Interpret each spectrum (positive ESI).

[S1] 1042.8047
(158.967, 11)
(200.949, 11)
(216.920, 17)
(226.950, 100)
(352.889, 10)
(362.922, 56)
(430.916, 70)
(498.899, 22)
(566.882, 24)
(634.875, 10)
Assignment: Probably not a sample metabolite as such: salt cluster ion, C15H13O28F3Na15+. RT 10.4 min.

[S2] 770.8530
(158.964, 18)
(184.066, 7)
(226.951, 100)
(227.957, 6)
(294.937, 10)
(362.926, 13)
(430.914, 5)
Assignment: Probably not a sample metabolite as such: salt cluster ion, C11H7O18F6Na10+. RT 10.4 min.

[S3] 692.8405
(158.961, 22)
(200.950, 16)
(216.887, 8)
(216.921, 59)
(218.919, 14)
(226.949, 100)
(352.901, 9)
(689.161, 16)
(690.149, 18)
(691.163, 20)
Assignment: Likely inorganic or metal-containing ion. RT 10.4 min.

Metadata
Source given for the study: animalia
MS platform: maXis
Preparation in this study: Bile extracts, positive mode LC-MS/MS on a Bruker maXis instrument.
Method: positive mode LC-MS/MS, maXis
Material: bile
Project: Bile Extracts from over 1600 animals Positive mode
